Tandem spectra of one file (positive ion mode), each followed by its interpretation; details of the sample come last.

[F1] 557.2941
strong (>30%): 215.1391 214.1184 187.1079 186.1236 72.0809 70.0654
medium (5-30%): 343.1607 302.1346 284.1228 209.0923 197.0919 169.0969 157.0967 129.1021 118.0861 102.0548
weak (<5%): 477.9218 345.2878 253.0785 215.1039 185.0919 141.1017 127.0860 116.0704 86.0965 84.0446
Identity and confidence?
By mass alone: 118.0861 C5H12NO2+, 102.0548 C4H8NO2+, 72.0809 C4H10N+, 70.0654 C4H8N+. Possible markers: 70.0654 (proline immonium). Retention time: 2.0 min.

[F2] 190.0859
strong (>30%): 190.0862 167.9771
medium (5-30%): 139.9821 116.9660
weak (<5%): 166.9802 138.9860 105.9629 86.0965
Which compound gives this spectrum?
Reads as inorganic or metal-containing ion. (p = 0.80). Retention time: 2.0 min.

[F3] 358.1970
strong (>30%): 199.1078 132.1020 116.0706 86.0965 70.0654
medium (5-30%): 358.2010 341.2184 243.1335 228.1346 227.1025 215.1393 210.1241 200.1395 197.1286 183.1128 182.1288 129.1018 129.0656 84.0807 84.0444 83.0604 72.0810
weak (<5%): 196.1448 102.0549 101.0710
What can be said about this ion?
Likely formula C16H27N3O6 ([M+H]+, ion C16H28N3O6+). Likely class: Carboxylic acids and derivatives. This scan alone may not settle the call. (p = 0.89). Retention time: 1.8 min.
Annotated peaks: 70.0654: C4H8N+ | 72.0810: C4H10N+ | 83.0604: C4H7N2+ | 84.0444: C4H6NO+ | 84.0807: C5H10N+ | 86.0965: C5H12N+ | 101.0710: C4H9N2O+ | 102.0549: C4H8NO2+ | 116.0706: C5H10NO2+ | 129.0656: C5H9N2O2+ | 129.1018: C6H13N2O+ | 132.1020: C6H14NO2+ | 182.1288: C9H16N3O+ loss of C7H12O5 | 183.1128: C9H15N2O2+ loss of C7H13NO4 | 196.1448: C10H18N3O+ loss of C6H10O5 | 197.1286: C10H17N2O2+ loss of C6H11NO4 | 199.1078: C9H15N2O3+ loss of C7H13NO3 | 200.1395: C9H18N3O2+ loss of C7H10O4 | 210.1241: C10H16N3O2+ loss of C6H12O4 | 215.1393: C10H19N2O3+ loss of C6H9NO3 | 227.1025: C10H15N2O4+ loss of C6H13NO2 | 228.1346: C10H18N3O3+ loss of C6H10O3 | 243.1335: C11H19N2O4+ loss of C5H9NO2 | 358.2010: precursor
Structure candidates for C16H27N3O6 [M+H]+, most likely first: Glu-Leu-Pro, CC(C)CC(NC(=O)C(N)CCC(=O)O)C(=O)N1CCCC1C(=O)O, p=0.07 | Ile-Glu-Pro, CCC(C)C(N)C(=O)NC(CCC(=O)O)C(=O)N1CCCC1C(=O)O, p=0.04 | Leu-Glu-Pro, CC(C)CC(N)C(=O)NC(CCC(=O)O)C(=O)N1CCCC1C(=O)O, p=0.03 | Glu-Ile-Pro, CCC(C)C(NC(=O)C(N)CCC(=O)O)C(=O)N1CCCC1C(=O)O, p=0.03 | something else, p=0.83

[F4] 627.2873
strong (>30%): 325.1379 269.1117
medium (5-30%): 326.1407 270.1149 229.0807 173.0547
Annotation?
Tentative composition C28H36N12NaO4+. This ion alone may not settle the call. (p = 0.68). Retention time: 1.9 min.
Annotated peaks: 229.0807: C8H10N6NaO+

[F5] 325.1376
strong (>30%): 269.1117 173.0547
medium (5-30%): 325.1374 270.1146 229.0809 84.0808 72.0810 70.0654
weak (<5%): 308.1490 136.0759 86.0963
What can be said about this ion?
Tentative composition C14H18N6NaO2+. This ion alone may not settle the call. (p = 0.70). Retention time: 1.9 min.
Annotated peaks: 70.0654: C4H8N+ | 72.0810: C4H10N+ | 84.0808: C5H10N+ | 86.0963: C5H12N+ | 136.0759: C8H10NO+ loss of C6H8N5NaO | 229.0809: C8H10N6NaO+ loss of C6H8O | 269.1117: C11H14N6NaO+ loss of C3H4O | 325.1374: precursor

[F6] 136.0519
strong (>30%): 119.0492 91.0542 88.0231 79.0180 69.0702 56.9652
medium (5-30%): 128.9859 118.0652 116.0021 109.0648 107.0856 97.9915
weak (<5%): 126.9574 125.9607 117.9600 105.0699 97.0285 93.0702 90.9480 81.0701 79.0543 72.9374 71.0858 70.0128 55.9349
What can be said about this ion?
By mass alone: 91.0542 C7H7+, 79.0180 C5H3O+, 69.0702 C5H9+. Possible markers: 91.0542 (benzyl or tropylium). Retention time: 1.8 min.

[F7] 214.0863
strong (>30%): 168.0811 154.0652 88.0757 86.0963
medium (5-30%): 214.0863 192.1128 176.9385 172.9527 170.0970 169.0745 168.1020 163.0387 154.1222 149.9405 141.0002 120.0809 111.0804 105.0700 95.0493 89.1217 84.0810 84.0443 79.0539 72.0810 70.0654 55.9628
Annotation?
Ion formula C13H12NO2+; adduct and structure open. Retention time: 1.9 min.

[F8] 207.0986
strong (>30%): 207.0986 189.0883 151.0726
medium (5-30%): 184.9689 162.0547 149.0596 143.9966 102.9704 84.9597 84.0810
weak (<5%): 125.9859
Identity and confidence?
Tentative formulas, best first: C10H16NaO3+ 0.24. Losses from the precursor: H2O to 189.0883. Retention time: 2.0 min.

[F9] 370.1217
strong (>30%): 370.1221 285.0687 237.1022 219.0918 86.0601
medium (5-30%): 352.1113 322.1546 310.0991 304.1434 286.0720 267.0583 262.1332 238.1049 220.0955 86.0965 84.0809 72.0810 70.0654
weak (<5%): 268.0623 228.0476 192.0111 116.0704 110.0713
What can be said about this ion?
Tentative formulas, best first: C19H20N3O3S+ 0.84. Top candidate: [M+H]+ of C19H19N3O3S. If C19H20N3O3S+: main product ions: 352.1113 C19H18N3O2S+, 322.1546 C19H20N3O2+, 304.1434 C19H18N3O+, 285.0687 C15H13N2O2S+, 267.0583 C15H11N2OS+, 262.1332 C17H16N3+, 237.1022 C15H13N2O+, 219.0918 C15H11N2+, 192.0111 C9H6NO2S+, 116.0704 C5H10NO2+, 86.0965 C5H12N+, 86.0601 C4H8NO+, 84.0809 C5H10N+, 72.0810 C4H10N+, 70.0654 C4H8N+. Losses from the precursor: H2O to 352.1113. Retention time: 2.0 min.

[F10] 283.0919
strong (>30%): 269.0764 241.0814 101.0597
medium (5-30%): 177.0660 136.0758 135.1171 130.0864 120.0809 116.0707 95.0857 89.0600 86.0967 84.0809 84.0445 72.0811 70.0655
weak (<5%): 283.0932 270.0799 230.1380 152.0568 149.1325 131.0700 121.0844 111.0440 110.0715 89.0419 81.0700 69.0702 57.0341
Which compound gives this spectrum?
Likely formula C12H14N2O6 ([M+H]+, ion C12H15N2O6+). Likely class: Benzene and substituted derivatives. (p = 0.84). Retention time: 1.8 min.
Annotated peaks: 70.0655: C4H8N+ | 72.0811: C4H10N+ | 84.0445: C4H6NO+ loss of C8H9NO5 | 84.0809: C5H10N+ loss of C7H5NO6 | 89.0600: C4H9O2+ loss of C8H6N2O4 | 95.0857: C7H11+ loss of C5H4N2O6 | 101.0597: C5H9O2+ loss of C7H6N2O4 | 111.0440: C6H7O2+ loss of C6H8N2O4 | 116.0707: C5H10NO2+ loss of C7H5NO4 | 120.0809: C8H10N+ loss of C4H5NO6 | 130.0864: C6H12NO2+ loss of C6H3NO4 | 135.1171: C10H15+ loss of C2N2O6 | 136.0758: C8H10NO+ loss of C4H5NO5 | 177.0660: C9H9N2O2+ loss of C3H6O4 | 241.0814: C10H13N2O5+ loss of C2H2O | 269.0764: C11H13N2O6+ loss of CH2 | 283.0932: precursor
Structure candidates for C12H14N2O6 [M+H]+, most likely first: Dinoseb acetate, CCC(C)c1cc([N+](=O)[O-])cc([N+](=O)[O-])c1OC(C)=O, p=0.10 | something else, p=0.90

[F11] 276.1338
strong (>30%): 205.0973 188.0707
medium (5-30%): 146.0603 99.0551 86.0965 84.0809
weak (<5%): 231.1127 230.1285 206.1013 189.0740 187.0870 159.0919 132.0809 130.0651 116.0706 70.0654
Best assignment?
Likely Alanyl-tryptophan, CC(N)C(=O)NC(Cc1c[nH]c2ccccc12)C(=O)O or a close isomer (C14H17N3O3, [M+H]+). Likely class: Carboxylic acids and derivatives. (p = 0.73). Retention time: 1.6 min.
Annotated peaks: 84.0809: C5H10N+ loss of C9H8N2O3 | 86.0965: C5H12N+ loss of C9H6N2O3 | 99.0551: C4H7N2O+ loss of C10H11NO2 | 116.0706: C5H10NO2+ loss of C9H8N2O | 130.0651: C9H8N+ loss of C5H10N2O3 | 132.0809: C9H10N+ loss of C5H8N2O3 | 146.0603: C9H8NO+ loss of C5H10N2O2 | 188.0707: C11H10NO2+ loss of C3H8N2O | 205.0973: C11H13N2O2+ loss of C3H5NO | 231.1127: C13H15N2O2+ loss of CH3NO
Structure candidates for C14H17N3O3 [M+H]+, most likely first: Alanyl-tryptophan, CC(N)C(=O)NC(Cc1c[nH]c2ccccc12)C(=O)O, p=0.73 | something else, p=0.27

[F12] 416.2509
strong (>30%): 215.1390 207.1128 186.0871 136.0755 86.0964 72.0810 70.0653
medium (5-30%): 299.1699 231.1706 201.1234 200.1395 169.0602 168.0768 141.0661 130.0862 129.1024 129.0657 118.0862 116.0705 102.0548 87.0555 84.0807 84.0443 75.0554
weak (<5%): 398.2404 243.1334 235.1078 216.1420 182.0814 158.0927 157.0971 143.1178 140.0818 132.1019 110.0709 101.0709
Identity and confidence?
Likely formula C18H33N5O6 ([M+H]+, ion C18H34N5O6+). (p = 0.75). Retention time: 2.0 min.
Annotated peaks: 70.0653: C4H8N+ | 72.0810: C4H10N+ | 75.0554: C2H7N2O+ | 84.0443: C4H6NO+ | 84.0807: C5H10N+ | 86.0964: C5H12N+ | 87.0555: C3H7N2O+ | 102.0548: C4H8NO2+ | 116.0705: C5H10NO2+ | 118.0862: C5H12NO2+ | 129.0657: C5H9N2O2+ | 129.1024: C6H13N2O+ | 130.0862: C6H12NO2+ | 132.1019: C6H14NO2+ | 136.0755: C8H10NO+ | 140.0818: C6H10N3O+ | 141.0661: C6H9N2O2+ | 158.0927: C6H12N3O2+ | 168.0768: C7H10N3O2+ | 169.0602: C7H9N2O3+ | 182.0814: C9H12NO3+ | 186.0871: C7H12N3O3+ | 200.1395: C9H18N3O2+ | 201.1234: C9H17N2O3+ | 207.1128: C11H15N2O2+ | 215.1390: C10H19N2O3+ | 231.1706: C11H23N2O3+ loss of C7H11N3O3 | 243.1334: C11H19N2O4+ loss of C7H15N3O2 | 299.1699: C13H23N4O4+ loss of C5H11NO2 | 398.2404: C18H32N5O5+ loss of H2O

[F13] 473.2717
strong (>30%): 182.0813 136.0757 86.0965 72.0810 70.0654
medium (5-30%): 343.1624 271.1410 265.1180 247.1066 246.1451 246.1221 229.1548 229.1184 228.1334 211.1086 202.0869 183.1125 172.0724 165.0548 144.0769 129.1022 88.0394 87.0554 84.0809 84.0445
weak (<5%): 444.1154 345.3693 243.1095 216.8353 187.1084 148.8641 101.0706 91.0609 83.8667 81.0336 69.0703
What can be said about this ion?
Tentative formulas, best first: C20H37N6O7+ 0.13. By mass alone: 136.0757 C8H10NO+, 129.1022 C6H13N2O+, 88.0394 C3H6NO2+, 87.0554 C3H7N2O+, 86.0965 C5H12N+, 84.0809 C5H10N+, 84.0445 C4H6NO+, 72.0810 C4H10N+, 70.0654 C4H8N+. Possible markers: 136.0757 (tyrosine immonium), 86.0965 (leucine or isoleucine immonium), 84.0809 (lysine or pipecolate immonium). Retention time: 1.9 min.

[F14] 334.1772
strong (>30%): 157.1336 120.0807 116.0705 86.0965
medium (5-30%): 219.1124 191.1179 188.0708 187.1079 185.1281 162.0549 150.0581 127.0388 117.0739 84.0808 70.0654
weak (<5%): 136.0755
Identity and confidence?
Likely formula C14H27N3O4S ([M+H]+, ion C14H28N3O4S+). This scan alone may not settle the call. (p = 0.89). Retention time: 1.9 min.
Annotated peaks: 70.0654: C4H8N+ | 84.0808: C5H10N+ | 86.0965: C5H12N+ | 116.0705: C5H10NO2+ | 120.0807: C8H10N+ | 127.0388: C6H7O3+ | 136.0755: C8H10NO+ loss of C6H18N2O3S | 150.0581: C5H12NO2S+ loss of C9H16N2O2 | 157.1336: C8H17N2O+ loss of C6H11NO3S | 162.0549: C9H8NO2+ loss of C5H20N2O2S | 185.1281: C9H17N2O2+ loss of C5H11NO2S | 187.1079: C8H15N2O3+ loss of C6H13NOS | 191.1179: C11H15N2O+ loss of C3H13NO3S | 219.1124: C12H15N2O2+ loss of C2H13NO2S
Structure candidates for C14H27N3O4S [M+H]+, most likely first: Ala-Ile-Met, CCC(C)C(NC(=O)C(C)N)C(=O)NC(CCSC)C(=O)O, p=0.26 | Ala-Leu-Met, CSCCC(NC(=O)C(CC(C)C)NC(=O)C(C)N)C(=O)O, p=0.07 | something else, p=0.67

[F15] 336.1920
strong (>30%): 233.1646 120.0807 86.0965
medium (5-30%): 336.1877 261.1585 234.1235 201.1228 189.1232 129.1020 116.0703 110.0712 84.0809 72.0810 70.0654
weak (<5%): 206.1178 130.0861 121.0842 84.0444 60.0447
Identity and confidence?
[M+H]+ of C17H25N3O4; a weak lead is Phe-Leu-Gly, CC(C)CC(NC(=O)C(N)Cc1ccccc1)C(=O)NCC(=O)O or something close to it. (p = 0.52). Retention time: 2.0 min.
Annotated peaks: 70.0654: C4H8N+ | 72.0810: C4H10N+ | 84.0444: C4H6NO+ | 84.0809: C5H10N+ | 86.0965: C5H12N+ | 110.0712: C5H8N3+ | 116.0703: C5H10NO2+ | 120.0807: C8H10N+ | 129.1020: C6H13N2O+ | 189.1232: C8H17N2O3+ loss of C9H9NO | 201.1228: C9H17N2O3+ loss of C8H9NO | 233.1646: C14H21N2O+ loss of C3H5NO3 | 234.1235: C12H16N3O2+ loss of C5H10O2 | 261.1585: C15H21N2O2+ loss of C2H5NO2 | 336.1877: precursor

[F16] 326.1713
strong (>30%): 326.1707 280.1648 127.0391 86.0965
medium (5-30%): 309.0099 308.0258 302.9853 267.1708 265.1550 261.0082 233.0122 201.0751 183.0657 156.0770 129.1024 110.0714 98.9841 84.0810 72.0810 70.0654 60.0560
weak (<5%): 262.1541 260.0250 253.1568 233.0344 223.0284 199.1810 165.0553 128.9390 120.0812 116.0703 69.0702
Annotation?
Tentative composition C15H24N3O5+. This scan alone may not settle the call. (p = 0.72). Retention time: 1.7 min.
Annotated peaks: 69.0702: C5H9+ | 70.0654: C4H8N+ | 72.0810: C4H10N+ | 84.0810: C5H10N+ | 86.0965: C5H12N+ | 110.0714: C5H8N3+ | 127.0391: C6H7O3+ loss of C9H17N3O2 | 129.1024: C6H13N2O+ loss of C9H11NO4 | 156.0770: C6H10N3O2+ loss of C9H14O3 | 165.0553: C9H9O3+ loss of C6H15N3O2 | 183.0657: C9H11O4+ loss of C6H13N3O | 201.0751: C9H13O5+ loss of C6H11N3 | 262.1541: C14H20N3O2+ loss of CH2O2 + H2O | 265.1550: C14H21N2O3+ loss of CH3NO2 | 267.1708: C14H23N2O3+ loss of CHNO2 | 280.1648: C14H22N3O3+ loss of CH2O2 | 326.1707: precursor

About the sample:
Organism: Homo sapiens
Instrument: Q Exactive
Study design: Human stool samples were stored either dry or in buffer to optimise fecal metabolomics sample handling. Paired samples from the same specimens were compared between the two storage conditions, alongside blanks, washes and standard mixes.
Preparation in this study: Fecal samples (200 mg in 1 ml) extracted and analysed by C18 reversed-phase UHPLC on a Thermo Q Exactive in positive mode.
Material: stool
Method: C18 RP UHPLC positive, Q Exactive
Treatment: stored in buffer
Title: Neurogerm Core buffer-stored samples.
